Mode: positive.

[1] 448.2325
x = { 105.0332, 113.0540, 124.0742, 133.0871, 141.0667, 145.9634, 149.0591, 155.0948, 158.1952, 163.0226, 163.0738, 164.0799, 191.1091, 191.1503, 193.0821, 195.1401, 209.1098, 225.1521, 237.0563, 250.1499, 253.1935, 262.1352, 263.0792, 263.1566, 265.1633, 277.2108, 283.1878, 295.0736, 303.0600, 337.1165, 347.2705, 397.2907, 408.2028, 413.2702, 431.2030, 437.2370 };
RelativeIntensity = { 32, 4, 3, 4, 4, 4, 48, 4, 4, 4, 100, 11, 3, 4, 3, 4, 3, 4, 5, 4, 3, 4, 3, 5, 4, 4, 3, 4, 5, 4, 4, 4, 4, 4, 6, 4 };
annotation = ["C7H5O+", "", "", "", "", "", "C9H9O2+", "", "", "", "C10H11O2+", "", "", "", "", "", "", "", "", "", "", "", "", "", "", "", "", "", "", "", "", "", "", "", "C24H31O7+ (NH3 lost)", ""]
Result: Tentative composition C24H34NO7+. A better scan would help confirm this. (p = 0.71). It comes off at 360 s.
Ranked candidates for C24H30O7 [M+NH4]+: CC(COCCOCCOCC(C)OC(=O)c1ccccc1)OC(=O)c1ccccc1: 0.27; other: 0.73

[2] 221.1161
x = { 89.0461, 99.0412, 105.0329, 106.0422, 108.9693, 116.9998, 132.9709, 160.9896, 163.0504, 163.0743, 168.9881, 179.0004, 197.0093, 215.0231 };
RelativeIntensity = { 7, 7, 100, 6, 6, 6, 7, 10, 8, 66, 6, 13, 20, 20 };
annotation = ["", "", "C7H5O+", "", "", "", "", "", "", "C10H11O2+ (C3H6O lost)", "", "", "", ""]
Result: Ion C13H17O3+, likely [M+H]+ of C13H16O3; structure open. Class: Benzene and substituted derivatives. (p = 0.83). It comes off at 368 s.

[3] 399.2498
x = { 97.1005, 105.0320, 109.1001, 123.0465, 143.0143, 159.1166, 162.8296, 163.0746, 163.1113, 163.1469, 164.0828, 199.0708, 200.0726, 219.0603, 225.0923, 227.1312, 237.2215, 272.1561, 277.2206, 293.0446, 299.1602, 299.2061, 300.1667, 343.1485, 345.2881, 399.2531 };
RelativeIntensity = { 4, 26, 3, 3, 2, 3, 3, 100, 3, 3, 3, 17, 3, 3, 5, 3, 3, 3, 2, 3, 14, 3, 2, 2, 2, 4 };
annotation = ["", "C7H5O+", "", "", "", "", "", "C10H11O2+", "", "", "", "C6H16O5P+", "", "", "", "", "", "", "", "", "C12H28O6P+ (piece *OP(=O)(OCCOCCCC)OCCOCCCC)", "", "", "", "", "precursor"]
Result: Likely Tri(butoxyethyl)phosphate, CCCCOCCOP(=O)(OCCOCCCC)OCCOCCCC (C18H39O7P, [M+H]+). Class: Organic phosphoric acids and derivatives. (p = 0.73). It comes off at 368 s.
Ranked candidates for C18H39O7P [M+H]+: Tri(butoxyethyl)phosphate, CCCCOCCOP(=O)(OCCOCCCC)OCCOCCCC: 0.79; tris[1-(2-methylpropoxy)ethyl] phosphate, CC(C)COC(C)OP(=O)(OC(C)OCC(C)C)OC(C)OCC(C)C: 0.04; tris[2-(2-methylpropoxy)ethyl] phosphate, CC(C)COCCOP(=O)(OCCOCC(C)C)OCCOCC(C)C: 0.04; other: 0.13

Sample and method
Organism: Homo sapiens
MS platform: maXis
Material: skin swab
Title: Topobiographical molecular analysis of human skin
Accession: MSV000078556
